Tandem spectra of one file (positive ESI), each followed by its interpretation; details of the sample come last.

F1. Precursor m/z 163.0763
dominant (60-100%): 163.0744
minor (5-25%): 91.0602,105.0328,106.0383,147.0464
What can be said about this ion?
The ion is C10H11O2+. A better scan would help confirm this. Retention time: 7.3 min.

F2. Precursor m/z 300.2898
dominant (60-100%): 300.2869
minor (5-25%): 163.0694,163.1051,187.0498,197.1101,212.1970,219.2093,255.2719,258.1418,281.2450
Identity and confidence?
Tentative composition C18H38NO2+. A better scan would help confirm this. Much of the strong signal is not assigned to this ion. Retention time: 7.2 min.

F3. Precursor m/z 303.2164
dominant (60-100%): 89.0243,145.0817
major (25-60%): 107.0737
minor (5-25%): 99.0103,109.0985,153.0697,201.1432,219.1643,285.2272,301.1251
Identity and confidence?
The ion is C16H31O5+. A better scan would help confirm this. Much of the strong signal is not assigned to this ion. Retention time: 7.3 min.

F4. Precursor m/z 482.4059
dominant (60-100%): 465.3779 [C25H53O7+]
major (25-60%): 283.1734 [C12H27O7+]
minor (5-25%): 133.0845,163.0111,177.1162,283.1451,406.2149,466.3616,466.3868,480.3878
What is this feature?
C25H56NO7+; most likely C25H52O7 as [M+NH4]+. No structure assigned. A better scan would help confirm this. Retention time: 6.9 min.
Chance of each structure for C25H52O7 [M+NH4]+: CCCCCCCCCCCCCOCCOCCOCCOCCOCCOCCO 0.27 | CC(C)CCCCCCCCCCOCCOCCOCCOCCOCCOCCO 0.12 | none of these 0.61

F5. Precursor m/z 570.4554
dominant (60-100%): 163.0744 [C10H11O2+],570.4604 [precursor]
major (25-60%): 553.4272 [C29H61O9+]
minor (5-25%): 89.0599 [C4H9O2+],133.0823,133.0952,177.1135 [C8H17O4+],221.1362 [C10H21O5+],554.4304,567.4291
Annotation?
C29H64NO9+; most likely C29H60O9 as [M+NH4]+. No structure assigned. A better scan would help confirm this. Retention time: 6.8 min.
Chance of each structure for C29H60O9 [M+NH4]+: CCCCCCCCCCCCCOCCOCCOCCOCCOCCOCCOCCOCCO 0.27 | CC(C)CCCCCCCCCCOCCOCCOCCOCCOCCOCCOCCOCCO 0.06 | none of these 0.67

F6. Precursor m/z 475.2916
dominant (60-100%): 187.0247 [C7H7O6+],271.0798
major (25-60%): 159.0323,169.0130 [C7H5O5+],215.0186 [C8H7O7+],299.1494 [C15H23O6+]
minor (5-25%): 141.0182 [C6H5O4+],243.0913,272.0838,327.1425
What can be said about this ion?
C24H43O9+; most likely C24H42O9 as [M+H]+. No structure assigned. A better scan would help confirm this. Retention time: 6.9 min.
Chance of each structure for C24H42O9 [M+H]+: CCCCOC(=O)CC(C(=O)OCCCC)C(C(=O)OCCCC)C(O)C(=O)OCCCC (in silico) 0.11 | none of these 0.89

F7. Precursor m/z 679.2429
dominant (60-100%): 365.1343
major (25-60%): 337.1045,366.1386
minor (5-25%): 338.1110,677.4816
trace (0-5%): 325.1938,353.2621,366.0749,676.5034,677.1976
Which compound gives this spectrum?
Not annotated. Retention time: 7.1 min.

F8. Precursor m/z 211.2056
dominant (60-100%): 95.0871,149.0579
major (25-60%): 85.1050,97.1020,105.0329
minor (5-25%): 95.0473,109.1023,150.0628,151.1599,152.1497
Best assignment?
By mass alone: 109.1023 C8H13+, 97.1020 C7H13+, 95.0871 C7H11+. Retention time: 7.0 min.

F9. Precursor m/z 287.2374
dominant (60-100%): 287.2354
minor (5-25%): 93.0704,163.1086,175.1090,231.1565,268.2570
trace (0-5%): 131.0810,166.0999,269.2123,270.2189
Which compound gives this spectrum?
Tentative composition C20H31O+. A better scan would help confirm this. Retention time: 7.2 min.

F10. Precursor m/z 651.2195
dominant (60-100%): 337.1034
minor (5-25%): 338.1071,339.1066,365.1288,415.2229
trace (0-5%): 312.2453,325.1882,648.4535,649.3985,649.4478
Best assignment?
Tentative composition C36H36NaO10+. Retention time: 7.0 min.

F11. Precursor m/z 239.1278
dominant (60-100%): 163.0761 [C10H11O2+]
minor (5-25%): 75.0396,105.0333 [C7H5O+],113.0614 [C6H9O2+],117.0374,117.0897 [C6H13O2+],118.0965,129.0882,163.0310,164.0734
Identity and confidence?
C13H19O4+; most likely C13H18O4 as [M+H]+. No structure assigned. Class: Benzene and substituted derivatives. A better scan would help confirm this. Retention time: 7.0 min.
Chance of each structure for C13H18O4 [M+H]+: 1-(2-hydroxypropoxy)propan-2-yl benzoate, CC(O)COCC(C)OC(=O)c1ccccc1 0.17 | 1-(1-hydroxypropan-2-yloxy)propan-2-yl benzoate, CC(CO)OCC(C)OC(=O)c1ccccc1 0.08 | 2-(2-hydroxypropoxy)propyl benzoate, CC(O)COC(C)COC(=O)c1ccccc1 0.08 | 3-(3-hydroxypropoxy)propyl benzoate, O=C(OCCCOCCCO)c1ccccc1 0.05 | 2-(1-hydroxypropan-2-yloxy)propyl benzoate, CC(CO)OC(C)COC(=O)c1ccccc1 0.04 | none of these 0.58

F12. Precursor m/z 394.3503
dominant (60-100%): 377.3263 [C21H45O5+]
major (25-60%): 195.1220 [C8H19O5+]
minor (5-25%): 89.0393 [C7H5+],133.0737,177.1137,196.1317,377.2258,377.2615,378.3278
trace (0-5%): 259.2013
Which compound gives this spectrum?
C21H48NO5+; most likely C21H44O5 as [M+NH4]+. No structure assigned. A better scan would help confirm this. Retention time: 6.9 min.
Chance of each structure for C21H44O5 [M+NH4]+: 2-[2-[2-(2-tridecoxyethoxy)ethoxy]ethoxy]ethanol, CCCCCCCCCCCCCOCCOCCOCCOCCO 0.21 | 2-[2-[2-[2-(11-methyldodecoxy)ethoxy]ethoxy]ethoxy]ethanol, CC(C)CCCCCCCCCCOCCOCCOCCOCCO 0.09 | CCCCCCCCCC(C)CCOCCOCCOCCOCCO (in silico) 0.03 | none of these 0.67

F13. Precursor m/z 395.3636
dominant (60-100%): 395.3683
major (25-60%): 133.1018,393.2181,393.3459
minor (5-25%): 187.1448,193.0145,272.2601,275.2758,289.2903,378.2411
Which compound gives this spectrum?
Tentative composition C29H47+. A better scan would help confirm this. Much of the strong signal is not assigned to this ion. Retention time: 7.1 min.

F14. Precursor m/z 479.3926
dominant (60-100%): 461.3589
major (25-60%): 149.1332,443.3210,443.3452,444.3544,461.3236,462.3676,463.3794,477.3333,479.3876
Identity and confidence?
Precursor loses NH3 to 462.3676, H2O + NH3 to 444.3544. By mass alone: 149.1332 C11H17+. Retention time: 7.3 min.

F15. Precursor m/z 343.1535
dominant (60-100%): 163.0744 [C10H11O2+]
minor (5-25%): 105.0336 [C7H5O+],164.0792
trace (0-5%): 105.0102,106.0393,157.1100,165.0831,283.0245,341.2349
What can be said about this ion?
[M+H]+ of C20H22O5; best candidate, uncertain: Di(propylene glycol) dibenzoate, CC(COCC(C)OC(=O)c1ccccc1)OC(=O)c1ccccc1. Retention time: 7.0 min.
Chance of each structure for C20H22O5 [M+H]+: Di(propylene glycol) dibenzoate, CC(COCC(C)OC(=O)c1ccccc1)OC(=O)c1ccccc1 0.61 | 2-(2-benzoyloxypropoxy)propyl benzoate, CC(COC(=O)c1ccccc1)OCC(C)OC(=O)c1ccccc1 0.11 | 3-(3-benzoyloxypropoxy)propyl benzoate, O=C(OCCCOCCCOC(=O)c1ccccc1)c1ccccc1 0.10 | 2-(1-benzoyloxypropan-2-yloxy)propyl benzoate, CC(COC(=O)c1ccccc1)OC(C)COC(=O)c1ccccc1 0.09 | none of these 0.09

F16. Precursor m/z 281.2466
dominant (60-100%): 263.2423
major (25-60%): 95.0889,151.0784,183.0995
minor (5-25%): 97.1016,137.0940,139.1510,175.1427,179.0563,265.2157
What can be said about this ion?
The ion is C18H33O2+. A better scan would help confirm this. Much of the strong signal is not assigned to this ion. Retention time: 7.3 min.

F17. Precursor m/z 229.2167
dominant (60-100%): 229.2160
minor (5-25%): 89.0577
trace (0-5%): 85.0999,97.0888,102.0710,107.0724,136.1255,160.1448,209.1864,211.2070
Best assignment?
The ion is C14H29O2+. A better scan would help confirm this. Retention time: 7.0 min.

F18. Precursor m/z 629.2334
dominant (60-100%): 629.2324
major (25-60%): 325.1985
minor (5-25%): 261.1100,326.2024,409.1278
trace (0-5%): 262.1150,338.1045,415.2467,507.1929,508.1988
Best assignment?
Tentative composition C36H37O10+. This ion alone may not settle the call. Retention time: 6.9 min.

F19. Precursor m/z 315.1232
dominant (60-100%): 149.0605 [C9H9O2+]
minor (5-25%): 105.0333 [C7H5O+ benzoyl],150.0634,313.2715
trace (0-5%): 137.1224,148.9962,151.0276,165.1636,275.1577,313.3682
Annotation?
Likely Diethylene glycol dibenzoate, O=C(OCCOCCOC(=O)c1ccccc1)c1ccccc1 (C18H18O5, [M+H]+). Retention time: 7.2 min.
Chance of each structure for C18H18O5 [M+H]+: Diethylene glycol dibenzoate, O=C(OCCOCCOC(=O)c1ccccc1)c1ccccc1 0.87 | none of these 0.13

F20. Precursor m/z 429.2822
dominant (60-100%): 225.0752 [C11H13O5+]
major (25-60%): 179.0682,281.1360,299.1493 [C15H23O6+],355.2094 [C19H31O6+]
minor (5-25%): 197.0778,243.0839 [C11H15O6+],300.1431,356.2103,427.3369
Identity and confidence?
C23H41O7+; most likely C23H40O7 as [M+H]+. No structure assigned. A better scan would help confirm this. Retention time: 7.1 min.

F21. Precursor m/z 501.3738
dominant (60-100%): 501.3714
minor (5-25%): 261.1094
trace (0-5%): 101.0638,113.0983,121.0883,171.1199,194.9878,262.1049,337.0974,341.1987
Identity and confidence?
Tentative composition C26H54NaO7+. This ion alone may not settle the call. Retention time: 7.1 min.

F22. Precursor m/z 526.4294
dominant (60-100%): 526.4337 [precursor]
major (25-60%): 509.4025 [C27H57O8+]
minor (5-25%): 133.0847,177.1105,221.1451,327.2083,510.4065,511.4084
trace (0-5%): 89.0602,283.1773 [C12H27O7+]
What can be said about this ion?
Tentative composition C27H60NO8+. This ion alone may not settle the call. Retention time: 6.8 min.

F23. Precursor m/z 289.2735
dominant (60-100%): 107.0695 [C4H11O3+]
major (25-60%): 89.0596,289.2729 [precursor]
minor (5-25%): 85.1020 [C6H13+],99.1146,127.1409,181.1225,191.1754,224.1691,226.2226
Annotation?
C17H37O3+; most likely C17H36O3 as [M+H]+. No structure assigned. A better scan would help confirm this. Retention time: 6.8 min.
Chance of each structure for C17H36O3 [M+H]+: 2-(2-tridecoxyethoxy)ethanol, CCCCCCCCCCCCCOCCOCCO 0.10 | none of these 0.90

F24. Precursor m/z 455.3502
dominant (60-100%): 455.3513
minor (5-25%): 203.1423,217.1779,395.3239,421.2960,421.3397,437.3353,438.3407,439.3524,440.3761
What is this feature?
Tentative composition C30H47O3+. Retention time: 7.3 min.

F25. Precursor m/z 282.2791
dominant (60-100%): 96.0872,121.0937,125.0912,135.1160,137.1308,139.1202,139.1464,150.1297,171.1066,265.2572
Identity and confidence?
Tentative composition C18H36NO+. Much of the strong signal is not assigned to this ion. Retention time: 7.3 min.

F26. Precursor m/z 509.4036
dominant (60-100%): 327.1963,509.4061 [precursor]
major (25-60%): 133.0858,177.1113
minor (5-25%): 183.2151,221.1387,239.1481 [C10H23O6+],271.2651 [C17H35O2+],315.2864 [C19H39O3+],327.1565
Which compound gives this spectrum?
Tentative composition C27H57O8+. A better scan would help confirm this. Retention time: 6.8 min.
Chance of each structure for C27H56O8 [M+H]+: CCCCCCCOCCOCCOCCOCCOCCOCCOCCOCCCCCC 0.07 | CCCCCCCCC(CCCC)OCCOCCOCCOCCOCCOCCOCCO 0.05 | CCCCCCCCOCCOCCOCCOCCOCCOCCOCCOCCCCC 0.04 | CCCCCCCCCCCCCOCCOCCOCCOCCOCCOCCOCCO 0.04 | CCCCCCCCCCOCCOCCOCCOCCOCCOCCOCCOC(C)C 0.04 | none of these 0.76

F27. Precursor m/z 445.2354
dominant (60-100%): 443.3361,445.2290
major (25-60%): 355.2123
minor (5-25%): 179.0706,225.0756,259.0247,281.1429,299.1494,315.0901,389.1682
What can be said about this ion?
Tentative composition C20H39NaO7P+. This spectrum alone may not be enough to confirm it. Retention time: 7.1 min.

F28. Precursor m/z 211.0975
dominant (60-100%): 149.0599 [C9H9O2+]
major (25-60%): 105.0347 [C7H5O+ benzoyl]
minor (5-25%): 148.1690,150.0675,182.1288,211.0935
Best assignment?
Likely 2-(2-Hydroxyethoxy)ethyl benzoate, O=C(OCCOCCO)c1ccccc1 (C11H14O4, [M+H]+). Retention time: 6.9 min.
Chance of each structure for C11H14O4 [M+H]+: 2-(2-Hydroxyethoxy)ethyl benzoate, O=C(OCCOCCO)c1ccccc1 0.75 | none of these 0.25

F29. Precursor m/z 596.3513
dominant (60-100%): 262.9939 [C8H8O8P+],579.3318 [C28H52O10P+]
major (25-60%): 180.9916 [C4H6O6P+],234.9999 [C7H8O7P+]
minor (5-25%): 216.9907 [C7H6O6P+],244.9881,319.0551,320.0482,505.2423,580.3362
Identity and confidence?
Tentative composition C28H55NO10P+. Retention time: 7.5 min.

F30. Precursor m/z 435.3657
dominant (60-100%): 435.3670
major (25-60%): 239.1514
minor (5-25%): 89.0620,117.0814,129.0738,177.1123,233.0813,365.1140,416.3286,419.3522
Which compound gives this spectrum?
Tentative composition C24H51O6+. Retention time: 7.3 min.

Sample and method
Source: Homo sapiens
Acquired on: maXis
Clinical group: deceased
Method: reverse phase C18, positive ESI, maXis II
Treatment: decomposition of donor body outdoors
Material: skin swab
Extract: 80% methanol
Project: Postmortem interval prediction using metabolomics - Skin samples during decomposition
